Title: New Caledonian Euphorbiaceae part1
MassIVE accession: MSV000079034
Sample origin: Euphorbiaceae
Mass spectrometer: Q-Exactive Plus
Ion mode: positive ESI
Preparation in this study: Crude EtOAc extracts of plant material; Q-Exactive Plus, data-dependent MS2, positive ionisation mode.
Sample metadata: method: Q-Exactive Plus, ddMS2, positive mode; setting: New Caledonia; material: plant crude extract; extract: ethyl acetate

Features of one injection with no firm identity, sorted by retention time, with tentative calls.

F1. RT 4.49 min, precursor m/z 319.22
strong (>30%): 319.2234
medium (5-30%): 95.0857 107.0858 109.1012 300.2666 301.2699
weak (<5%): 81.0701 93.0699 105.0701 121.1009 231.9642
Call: By mass alone: 109.1012 C8H13+, 107.0858 C8H11+, 105.0701 C8H9+, 95.0857 C7H11+, 93.0699 C7H9+, 81.0701 C6H9+. No confident formula. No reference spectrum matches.

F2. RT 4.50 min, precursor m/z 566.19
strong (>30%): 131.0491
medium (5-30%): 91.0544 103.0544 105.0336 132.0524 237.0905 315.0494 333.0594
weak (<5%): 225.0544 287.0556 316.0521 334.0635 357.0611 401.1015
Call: Likely formula C34H28O8 ([M+H]+, ion C34H29O8+). The selected precursor is its M+1 isotope peak. (p = 0.72)

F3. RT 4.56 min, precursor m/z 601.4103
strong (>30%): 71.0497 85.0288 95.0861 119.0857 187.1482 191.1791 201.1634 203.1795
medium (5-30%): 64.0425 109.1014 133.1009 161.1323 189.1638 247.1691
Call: By mass alone: 161.1323 C12H17+, 119.0857 C9H11+, 109.1014 C8H13+, 95.0861 C7H11+, 85.0288 C4H5O2+, 71.0497 C4H7O+. No confident formula. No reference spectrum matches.

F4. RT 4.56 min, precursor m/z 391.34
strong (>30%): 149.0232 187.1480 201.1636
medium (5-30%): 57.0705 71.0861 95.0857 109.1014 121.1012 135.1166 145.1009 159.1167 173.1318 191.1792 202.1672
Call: By mass alone: 159.1167 C12H15+, 145.1009 C11H13+, 109.1014 C8H13+, 95.0857 C7H11+, 71.0861 C5H11+, 57.0705 C4H9+. No confident formula. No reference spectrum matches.

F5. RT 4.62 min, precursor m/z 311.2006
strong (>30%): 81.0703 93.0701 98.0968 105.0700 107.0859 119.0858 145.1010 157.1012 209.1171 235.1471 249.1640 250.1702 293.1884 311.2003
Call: By mass alone: 157.1012 C12H13+, 145.1010 C11H13+, 119.0858 C9H11+, 107.0859 C8H11+, 105.0700 C8H9+, 98.0968 C6H12N+, 93.0701 C7H9+, 81.0703 C6H9+. No confident formula. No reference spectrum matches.

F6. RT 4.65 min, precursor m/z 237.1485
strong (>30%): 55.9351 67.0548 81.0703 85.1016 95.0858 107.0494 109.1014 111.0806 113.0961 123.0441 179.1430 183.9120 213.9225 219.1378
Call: By mass alone: 123.0441 C7H7O2+, 113.0961 C7H13O+, 111.0806 C7H11O+, 109.1014 C8H13+, 107.0494 C7H7O+, 95.0858 C7H11+, 85.1016 C6H13+, 81.0703 C6H9+, 67.0548 C5H7+. No confident formula. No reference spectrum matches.

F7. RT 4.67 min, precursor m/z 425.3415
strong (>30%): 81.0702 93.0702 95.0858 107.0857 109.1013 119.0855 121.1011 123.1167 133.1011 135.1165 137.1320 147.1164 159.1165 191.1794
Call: By mass alone: 159.1165 C12H15+, 123.1167 C9H15+, 119.0855 C9H11+, 109.1013 C8H13+, 107.0857 C8H11+, 95.0858 C7H11+, 93.0702 C7H9+, 81.0702 C6H9+. No confident formula. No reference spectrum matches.

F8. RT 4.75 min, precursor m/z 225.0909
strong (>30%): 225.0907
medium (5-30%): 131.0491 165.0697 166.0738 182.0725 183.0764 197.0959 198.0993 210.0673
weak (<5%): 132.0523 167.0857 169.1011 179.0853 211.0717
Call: By mass alone: 169.1011 C13H13+. No confident formula. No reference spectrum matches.

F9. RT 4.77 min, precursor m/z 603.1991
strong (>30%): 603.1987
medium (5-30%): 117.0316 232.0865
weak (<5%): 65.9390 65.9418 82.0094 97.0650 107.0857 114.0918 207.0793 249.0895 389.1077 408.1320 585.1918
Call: By mass alone: 114.0918 C6H12NO+, 107.0857 C8H11+, 97.0650 C6H9O+. No confident formula. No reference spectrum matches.

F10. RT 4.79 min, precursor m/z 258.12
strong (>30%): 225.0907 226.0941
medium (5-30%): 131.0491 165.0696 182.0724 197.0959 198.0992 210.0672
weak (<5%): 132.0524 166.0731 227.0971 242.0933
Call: Likely formula C16H16O3 ([M+H]+, ion C16H17O3+). The selected precursor is its M+1 isotope peak. (p = 0.79)

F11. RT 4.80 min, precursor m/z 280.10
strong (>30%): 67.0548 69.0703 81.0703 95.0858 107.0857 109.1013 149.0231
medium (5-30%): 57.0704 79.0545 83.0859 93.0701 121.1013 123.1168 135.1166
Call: By mass alone: 123.1168 C9H15+, 109.1013 C8H13+, 107.0857 C8H11+, 95.0858 C7H11+, 93.0701 C7H9+, 83.0859 C6H11+, 81.0703 C6H9+, 79.0545 C6H7+, 69.0703 C5H9+, 67.0548 C5H7+, 57.0704 C4H9+. No confident formula. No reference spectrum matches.

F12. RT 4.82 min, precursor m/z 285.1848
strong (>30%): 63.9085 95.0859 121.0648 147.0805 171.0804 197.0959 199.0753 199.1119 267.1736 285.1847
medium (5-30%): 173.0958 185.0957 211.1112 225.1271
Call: By mass alone: 121.0648 C8H9O+, 95.0859 C7H11+. No confident formula. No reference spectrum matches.

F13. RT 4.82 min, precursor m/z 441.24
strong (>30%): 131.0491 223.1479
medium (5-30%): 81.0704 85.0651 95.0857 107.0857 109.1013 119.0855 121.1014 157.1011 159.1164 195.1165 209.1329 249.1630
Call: By mass alone: 157.1011 C12H13+, 119.0855 C9H11+, 109.1013 C8H13+, 107.0857 C8H11+, 95.0857 C7H11+, 85.0651 C5H9O+, 81.0704 C6H9+. No confident formula. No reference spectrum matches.

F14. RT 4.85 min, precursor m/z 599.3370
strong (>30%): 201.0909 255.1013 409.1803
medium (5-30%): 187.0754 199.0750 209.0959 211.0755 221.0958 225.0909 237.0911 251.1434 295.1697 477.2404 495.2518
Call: No confident formula. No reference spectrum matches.

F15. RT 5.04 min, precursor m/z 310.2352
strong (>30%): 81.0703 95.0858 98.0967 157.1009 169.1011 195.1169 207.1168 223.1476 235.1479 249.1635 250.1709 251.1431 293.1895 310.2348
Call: By mass alone: 98.0967 C6H12N+, 95.0858 C7H11+, 81.0703 C6H9+. No confident formula. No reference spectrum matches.

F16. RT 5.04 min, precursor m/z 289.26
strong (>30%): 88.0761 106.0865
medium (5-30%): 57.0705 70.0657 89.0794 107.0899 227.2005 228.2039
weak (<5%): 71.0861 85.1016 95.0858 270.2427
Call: By mass alone: 106.0865 C4H12NO2+, 88.0761 C4H10NO+, 70.0657 C4H8N+, 57.0705 C4H9+. No confident formula. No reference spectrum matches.

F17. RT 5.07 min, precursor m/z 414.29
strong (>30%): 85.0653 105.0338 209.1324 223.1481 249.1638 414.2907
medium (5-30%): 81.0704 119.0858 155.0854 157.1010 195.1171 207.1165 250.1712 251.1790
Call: By mass alone: 157.1010 C12H13+, 155.0854 C12H11+, 119.0858 C9H11+, 85.0653 C5H9O+, 81.0704 C6H9+. No confident formula. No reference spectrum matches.

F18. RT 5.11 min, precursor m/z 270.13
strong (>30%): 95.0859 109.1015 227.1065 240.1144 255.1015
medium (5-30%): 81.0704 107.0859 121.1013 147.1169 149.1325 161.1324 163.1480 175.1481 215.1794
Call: By mass alone: 109.1015 C8H13+, 107.0859 C8H11+, 95.0859 C7H11+, 81.0704 C6H9+. No confident formula. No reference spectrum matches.

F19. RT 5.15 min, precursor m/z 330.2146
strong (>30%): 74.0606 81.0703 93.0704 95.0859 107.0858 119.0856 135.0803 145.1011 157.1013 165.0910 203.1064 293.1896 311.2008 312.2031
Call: Composition C21H29O3+; not identified further. The selected precursor is its M+1 isotope peak. (p = 0.97)

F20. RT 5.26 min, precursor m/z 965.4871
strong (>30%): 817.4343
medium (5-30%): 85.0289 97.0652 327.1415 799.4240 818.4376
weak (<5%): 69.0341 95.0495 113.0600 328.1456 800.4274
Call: By mass alone: 97.0652 C6H9O+, 85.0289 C4H5O2+. No confident formula. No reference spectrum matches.

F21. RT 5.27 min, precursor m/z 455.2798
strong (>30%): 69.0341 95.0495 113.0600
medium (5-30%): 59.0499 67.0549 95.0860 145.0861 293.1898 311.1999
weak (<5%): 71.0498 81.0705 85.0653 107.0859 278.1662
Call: By mass alone: 145.0861 C7H13O3+, 113.0600 C6H9O2+, 95.0860 C7H11+, 95.0495 C6H7O+, 69.0341 C4H5O+, 67.0549 C5H7+. No confident formula. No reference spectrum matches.

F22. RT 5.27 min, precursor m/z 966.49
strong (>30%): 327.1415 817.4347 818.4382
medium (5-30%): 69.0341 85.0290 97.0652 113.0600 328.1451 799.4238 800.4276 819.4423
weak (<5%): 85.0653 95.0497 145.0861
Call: Tentatively COC1CC(OC2CCC3(C)C(=CCC4(O)C3CC(OC(=O)C=Cc3ccccc3)C3(C)C(C(C)=O)CCC43O)C2)OC(C)C1OC1CC(OC)C(OC2OC(C)C(O)C(OC)C2O)C(C)O1 or a related isomer (C51H74O16, [M+Na]+). Class: Steroids and steroid derivatives. The selected precursor is its M+1 isotope peak. (p = 0.52)

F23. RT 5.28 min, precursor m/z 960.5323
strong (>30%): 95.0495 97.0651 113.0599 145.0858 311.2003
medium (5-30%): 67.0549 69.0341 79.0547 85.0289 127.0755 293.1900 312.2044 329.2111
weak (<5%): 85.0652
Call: By mass alone: 145.0858 C7H13O3+, 127.0755 C7H11O2+, 113.0599 C6H9O2+, 97.0651 C6H9O+, 95.0495 C6H7O+, 85.0289 C4H5O2+, 79.0547 C6H7+, 69.0341 C4H5O+, 67.0549 C5H7+. No confident formula. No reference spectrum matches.

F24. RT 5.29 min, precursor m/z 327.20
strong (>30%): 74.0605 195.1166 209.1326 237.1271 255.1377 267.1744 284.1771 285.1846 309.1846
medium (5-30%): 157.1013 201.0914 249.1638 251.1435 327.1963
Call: By mass alone: 74.0605 C3H8NO+. No confident formula. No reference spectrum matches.

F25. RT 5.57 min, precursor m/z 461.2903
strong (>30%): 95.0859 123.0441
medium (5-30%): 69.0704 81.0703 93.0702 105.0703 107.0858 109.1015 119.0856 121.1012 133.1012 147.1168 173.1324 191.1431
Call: By mass alone: 173.1324 C13H17+, 147.1168 C11H15+, 123.0441 C7H7O2+, 119.0856 C9H11+, 109.1015 C8H13+, 107.0858 C8H11+, 105.0703 C8H9+, 95.0859 C7H11+, 93.0702 C7H9+, 81.0703 C6H9+, 69.0704 C5H9+. No confident formula. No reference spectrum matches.

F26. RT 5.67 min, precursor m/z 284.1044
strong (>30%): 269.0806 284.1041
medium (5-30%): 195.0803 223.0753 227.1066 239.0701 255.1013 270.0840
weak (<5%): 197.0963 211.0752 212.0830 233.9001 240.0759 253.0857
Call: No confident formula. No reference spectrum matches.

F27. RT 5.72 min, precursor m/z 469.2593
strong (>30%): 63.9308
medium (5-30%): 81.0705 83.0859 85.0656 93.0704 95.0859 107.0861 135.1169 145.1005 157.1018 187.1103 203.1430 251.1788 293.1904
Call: By mass alone: 157.1018 C12H13+, 107.0861 C8H11+, 95.0859 C7H11+, 93.0704 C7H9+, 83.0859 C6H11+, 81.0705 C6H9+. No confident formula. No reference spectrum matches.

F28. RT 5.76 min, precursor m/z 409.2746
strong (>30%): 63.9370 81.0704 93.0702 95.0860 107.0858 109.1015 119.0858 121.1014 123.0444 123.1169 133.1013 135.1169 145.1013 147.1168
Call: By mass alone: 147.1168 C11H15+, 145.1013 C11H13+, 123.1169 C9H15+, 123.0444 C7H7O2+, 119.0858 C9H11+, 109.1015 C8H13+, 107.0858 C8H11+, 95.0860 C7H11+, 93.0702 C7H9+, 81.0704 C6H9+. No confident formula. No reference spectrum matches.

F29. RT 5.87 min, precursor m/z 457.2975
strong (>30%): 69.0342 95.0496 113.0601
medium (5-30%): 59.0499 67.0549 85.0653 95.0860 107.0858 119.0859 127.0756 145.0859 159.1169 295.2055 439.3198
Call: By mass alone: 159.1169 C12H15+, 145.0859 C7H13O3+, 127.0756 C7H11O2+, 119.0859 C9H11+, 113.0601 C6H9O2+, 107.0858 C8H11+, 95.0860 C7H11+, 95.0496 C6H7O+, 85.0653 C5H9O+, 69.0342 C4H5O+, 67.0549 C5H7+. No confident formula. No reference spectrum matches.
